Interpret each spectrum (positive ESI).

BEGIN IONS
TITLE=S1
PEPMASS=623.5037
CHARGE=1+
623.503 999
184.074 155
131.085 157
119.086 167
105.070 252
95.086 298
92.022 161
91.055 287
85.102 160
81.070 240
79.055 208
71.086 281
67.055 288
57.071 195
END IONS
Low-mass fragments fit 119.086 C9H11+, 105.070 C8H9+, 95.086 C7H11+, 91.055 C7H7+, 85.102 C6H13+, 81.070 C6H9+, 79.055 C6H7+, 71.086 C5H11+, 67.055 C5H7+, 57.071 C4H9+. Retention time: 631 s.

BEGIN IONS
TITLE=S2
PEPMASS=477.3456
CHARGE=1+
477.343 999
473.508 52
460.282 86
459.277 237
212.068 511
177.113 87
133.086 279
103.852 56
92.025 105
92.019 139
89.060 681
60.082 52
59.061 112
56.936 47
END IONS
Low-mass fragments fit 133.086 C6H13O3+, 92.025 C4H2N3+, 89.060 C4H9O2+. Retention time: 586 s.

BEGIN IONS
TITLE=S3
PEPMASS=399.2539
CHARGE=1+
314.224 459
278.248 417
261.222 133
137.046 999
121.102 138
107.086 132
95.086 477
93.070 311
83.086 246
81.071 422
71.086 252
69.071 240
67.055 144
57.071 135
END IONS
Low-mass fragments fit 137.046 C5H5N4O+, 121.102 C9H13+, 107.086 C8H11+, 95.086 C7H11+, 93.070 C7H9+, 83.086 C6H11+, 81.071 C6H9+, 71.086 C5H11+, 69.071 C5H9+, 57.071 C4H9+. Retention time: 288 s.

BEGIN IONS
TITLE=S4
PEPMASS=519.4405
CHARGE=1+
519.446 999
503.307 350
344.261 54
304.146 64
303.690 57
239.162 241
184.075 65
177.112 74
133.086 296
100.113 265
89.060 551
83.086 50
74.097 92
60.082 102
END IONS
Low-mass fragments fit 133.086 C6H13O3+, 100.113 C6H14N+, 89.060 C4H9O2+, 83.086 C6H11+, 74.097 C4H12N+. Retention time: 513 s.

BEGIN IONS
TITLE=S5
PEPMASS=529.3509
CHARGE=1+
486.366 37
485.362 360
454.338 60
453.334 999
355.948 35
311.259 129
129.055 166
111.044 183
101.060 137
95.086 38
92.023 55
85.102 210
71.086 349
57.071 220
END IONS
Neutral losses: CO2 to 485.362. Low-mass fragments fit 129.055 C6H9O3+, 111.044 C6H7O2+, 101.060 C5H9O2+, 85.102 C6H13+, 71.086 C5H11+. Retention time: 437 s.

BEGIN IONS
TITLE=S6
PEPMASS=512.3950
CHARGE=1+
421.367 671
379.357 364
129.055 335 C6H9O3+
125.060 373 C7H9O2+
113.060 363 C6H9O2+
111.045 309 C6H7O2+
101.060 325 C5H9O2+
97.102 284 C7H13+
95.086 436 C7H11+
85.102 587 C6H13+
81.070 327 C6H9+
71.086 999 C5H11+
69.071 400 C5H9+
57.071 792 C4H9+
END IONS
Tentative composition C29H54NO6+. Retention time: 398 s.

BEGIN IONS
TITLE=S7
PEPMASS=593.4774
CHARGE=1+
575.466 361
557.459 462 C36H61O4+ loss of 2 H2O
279.231 363
123.117 271 C9H15+
121.101 342 C9H13+
109.102 332 C8H13+
107.086 281 C8H11+
97.102 298 C7H13+
95.086 999 C7H11+
93.070 272 C7H9+
83.086 311 C6H11+
81.071 814 C6H9+
69.071 462 C5H9+
67.055 564 C5H7+
END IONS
Tentative composition C36H65O6+. Retention time: 349 s.

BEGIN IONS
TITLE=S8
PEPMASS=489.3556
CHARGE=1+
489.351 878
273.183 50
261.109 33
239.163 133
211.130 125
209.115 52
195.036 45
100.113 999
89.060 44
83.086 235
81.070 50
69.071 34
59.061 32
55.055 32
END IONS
Low-mass fragments fit 100.113 C6H14N+, 83.086 C6H11+, 81.070 C6H9+. Retention time: 360 s.

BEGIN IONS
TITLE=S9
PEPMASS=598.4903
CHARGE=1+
581.463 141 C31H65O9+ loss of NH3
539.256 268
457.152 277
301.274 376
159.080 406
133.086 118
107.050 253 C7H7O+
89.060 999
85.102 476 C6H13+
73.029 344 C3H5O2+
71.086 666 C5H11+
60.082 386
59.061 735
57.071 624 C4H9+
END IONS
Tentative composition C31H68NO9+. Retention time: 283 s.

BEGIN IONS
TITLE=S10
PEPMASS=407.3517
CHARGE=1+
407.354 826 C26H47O3+ precursor
389.339 28
141.055 999 C7H9O3+
139.075 46 C8H11O2+
125.060 65 C7H9O2+
123.044 121 C7H7O2+
95.086 57 C7H11+
95.050 86 C6H7O+
83.086 50 C6H11+
81.070 28
71.086 69 C5H11+
69.070 58 C5H9+
67.055 101 C5H7+
57.071 76 C4H9+
END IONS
Likely formula C26H46O3 ([M+H]+, ion C26H47O3+). Retention time: 515 s.
Structure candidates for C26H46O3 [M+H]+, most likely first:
- 2-heptadecyl-4-hydroxy-2,3,4,6,7,8-hexahydrochromen-5-one, CCCCCCCCCCCCCCCCCC1CC(O)C2=C(CCCC2=O)O1: 0.11
- CC(C)CCCC(C)CCCC(C)CCCC1(C)CCC2=C(CCC(O)C2=O)O1 (in silico): 0.07
- 3-henicos-1-enyloxane-2,6-dione, CCCCCCCCCCCCCCCCCCCC=CC1CCC(=O)OC1=O: 0.03
- other: 0.79

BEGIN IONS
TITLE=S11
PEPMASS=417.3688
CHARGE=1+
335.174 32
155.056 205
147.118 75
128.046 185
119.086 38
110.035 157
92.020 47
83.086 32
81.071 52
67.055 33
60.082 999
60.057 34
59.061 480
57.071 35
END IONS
Low-mass fragments fit 147.118 C11H15+, 110.035 C4H4N3O+, 81.071 C6H9+. Retention time: 283 s.

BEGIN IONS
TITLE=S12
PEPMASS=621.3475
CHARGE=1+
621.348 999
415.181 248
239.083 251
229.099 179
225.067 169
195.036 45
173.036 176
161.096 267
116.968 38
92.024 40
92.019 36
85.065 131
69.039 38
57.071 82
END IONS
Low-mass fragments fit 92.024 C4H2N3+, 85.065 C5H9O+. Retention time: 541 s.

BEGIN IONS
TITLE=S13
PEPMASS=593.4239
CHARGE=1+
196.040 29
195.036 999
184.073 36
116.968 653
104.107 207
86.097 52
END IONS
Low-mass fragments fit 104.107 C5H14NO+, 86.097 C5H12N+. Retention time: 704 s.

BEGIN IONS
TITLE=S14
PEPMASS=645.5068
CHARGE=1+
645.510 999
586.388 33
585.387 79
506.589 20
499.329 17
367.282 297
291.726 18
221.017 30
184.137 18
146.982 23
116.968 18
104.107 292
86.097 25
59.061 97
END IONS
Low-mass fragments fit 104.107 C5H14NO+, 86.097 C5H12N+, 59.061 C2H7N2+. Retention time: 535 s.

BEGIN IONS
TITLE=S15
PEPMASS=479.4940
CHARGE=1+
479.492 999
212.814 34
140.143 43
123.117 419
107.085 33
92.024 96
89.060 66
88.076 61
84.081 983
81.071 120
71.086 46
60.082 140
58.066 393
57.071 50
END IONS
Low-mass fragments fit 123.117 C9H15+, 89.060 C4H9O2+, 88.076 C4H10NO+, 84.081 C5H10N+, 81.071 C6H9+, 60.082 C3H10N+. Retention time: 543 s.

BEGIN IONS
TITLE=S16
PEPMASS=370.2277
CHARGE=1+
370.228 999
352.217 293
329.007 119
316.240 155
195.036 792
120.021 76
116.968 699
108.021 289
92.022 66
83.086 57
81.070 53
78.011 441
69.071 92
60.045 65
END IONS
Low-mass fragments fit 83.086 C6H11+, 81.070 C6H9+, 69.071 C5H9+. Retention time: 254 s.

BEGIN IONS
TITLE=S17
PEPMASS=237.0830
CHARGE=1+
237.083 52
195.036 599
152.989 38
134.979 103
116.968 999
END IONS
Probably not a sample metabolite as such: calcium adduct ion, CaC8H21O3S+. Retention time: 348 s.

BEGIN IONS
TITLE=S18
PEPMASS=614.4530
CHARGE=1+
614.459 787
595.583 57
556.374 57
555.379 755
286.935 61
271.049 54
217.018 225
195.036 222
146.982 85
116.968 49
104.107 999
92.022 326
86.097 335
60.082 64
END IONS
Low-mass fragments fit 104.107 C5H14NO+, 86.097 C5H12N+, 60.082 C3H10N+. Retention time: 565 s.

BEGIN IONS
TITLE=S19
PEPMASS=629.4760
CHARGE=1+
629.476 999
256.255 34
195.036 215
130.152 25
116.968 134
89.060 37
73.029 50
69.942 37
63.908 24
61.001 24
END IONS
Tentative composition C37H66NaO6+. This ion alone may not settle the call. Retention time: 470 s.

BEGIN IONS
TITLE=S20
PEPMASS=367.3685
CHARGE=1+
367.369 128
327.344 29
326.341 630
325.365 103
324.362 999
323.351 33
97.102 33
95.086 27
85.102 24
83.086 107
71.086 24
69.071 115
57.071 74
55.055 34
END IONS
The ion is C23H47N2O+. Retention time: 546 s.

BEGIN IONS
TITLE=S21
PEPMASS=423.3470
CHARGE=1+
191.107 245 C12H15O2+
179.107 168 C11H15O2+
177.091 732 C11H13O2+
165.091 590 C10H13O2+
163.075 189 C10H11O2+
151.075 514 C9H11O2+
95.086 202 C7H11+
92.021 210
85.102 656 C6H13+
83.086 244 C6H11+
81.071 272 C6H9+
71.086 999 C5H11+
69.071 304 C5H9+
57.071 790 C4H9+
END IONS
Likely formula C26H46O4 ([M+H]+, ion C26H47O4+). Retention time: 539 s.

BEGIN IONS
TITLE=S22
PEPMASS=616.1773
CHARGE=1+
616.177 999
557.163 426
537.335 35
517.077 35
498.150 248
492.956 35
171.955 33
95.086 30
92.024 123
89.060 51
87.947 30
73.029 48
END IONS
Low-mass fragments fit 95.086 C7H11+, 89.060 C4H9O2+. Retention time: 338 s.

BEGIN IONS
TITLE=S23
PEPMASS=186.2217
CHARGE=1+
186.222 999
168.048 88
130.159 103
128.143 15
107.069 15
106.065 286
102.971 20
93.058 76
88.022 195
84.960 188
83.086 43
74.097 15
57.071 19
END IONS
Tentative composition C12H28N+. This spectrum alone may not be enough to confirm it. Retention time: 418 s.

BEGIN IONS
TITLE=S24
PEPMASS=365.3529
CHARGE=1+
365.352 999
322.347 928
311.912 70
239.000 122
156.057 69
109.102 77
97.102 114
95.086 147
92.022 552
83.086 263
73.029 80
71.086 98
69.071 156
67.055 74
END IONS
Likely formula C23H44N2O ([M+H]+, ion C23H45N2O+). Retention time: 595 s.

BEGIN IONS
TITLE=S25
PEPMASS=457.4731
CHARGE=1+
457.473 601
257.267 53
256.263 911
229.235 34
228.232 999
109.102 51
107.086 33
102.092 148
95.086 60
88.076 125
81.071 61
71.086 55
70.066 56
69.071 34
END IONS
Low-mass fragments fit 109.102 C8H13+, 102.092 C5H12NO+, 95.086 C7H11+, 88.076 C4H10NO+, 81.071 C6H9+, 71.086 C5H11+, 70.066 C4H8N+. Retention time: 328 s.

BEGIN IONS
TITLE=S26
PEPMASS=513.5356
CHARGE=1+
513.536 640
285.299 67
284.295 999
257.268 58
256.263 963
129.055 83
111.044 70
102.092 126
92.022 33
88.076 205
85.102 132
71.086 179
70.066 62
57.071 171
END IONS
Low-mass fragments fit 129.055 C6H9O3+, 111.044 C6H7O2+, 102.092 C5H12NO+, 88.076 C4H10NO+, 85.102 C6H13+, 71.086 C5H11+, 70.066 C4H8N+. Retention time: 514 s.

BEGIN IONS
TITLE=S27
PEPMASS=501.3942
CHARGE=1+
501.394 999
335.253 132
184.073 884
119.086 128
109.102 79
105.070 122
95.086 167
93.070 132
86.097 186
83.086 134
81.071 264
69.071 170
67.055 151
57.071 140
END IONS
Low-mass fragments fit 119.086 C9H11+, 109.102 C8H13+, 105.070 C8H9+, 95.086 C7H11+, 93.070 C7H9+, 86.097 C5H12N+, 83.086 C6H11+, 81.071 C6H9+, 69.071 C5H9+, 67.055 C5H7+. Retention time: 414 s.

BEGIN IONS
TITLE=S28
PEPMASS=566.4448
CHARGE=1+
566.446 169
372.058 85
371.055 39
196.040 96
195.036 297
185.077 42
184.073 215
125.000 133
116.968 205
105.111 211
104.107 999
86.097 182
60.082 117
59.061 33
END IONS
Low-mass fragments fit 104.107 C5H14NO+, 86.097 C5H12N+. Retention time: 436 s.

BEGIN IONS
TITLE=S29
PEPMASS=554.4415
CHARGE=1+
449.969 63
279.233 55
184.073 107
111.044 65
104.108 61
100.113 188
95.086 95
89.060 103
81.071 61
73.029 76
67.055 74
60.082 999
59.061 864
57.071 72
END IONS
Low-mass fragments fit 111.044 C6H7O2+, 104.108 C5H14NO+, 100.113 C6H14N+, 95.086 C7H11+, 89.060 C4H9O2+, 73.029 C3H5O2+, 67.055 C5H7+. Retention time: 400 s.

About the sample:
Source: Homo sapiens
MS platform: Q-Exactive MS
Study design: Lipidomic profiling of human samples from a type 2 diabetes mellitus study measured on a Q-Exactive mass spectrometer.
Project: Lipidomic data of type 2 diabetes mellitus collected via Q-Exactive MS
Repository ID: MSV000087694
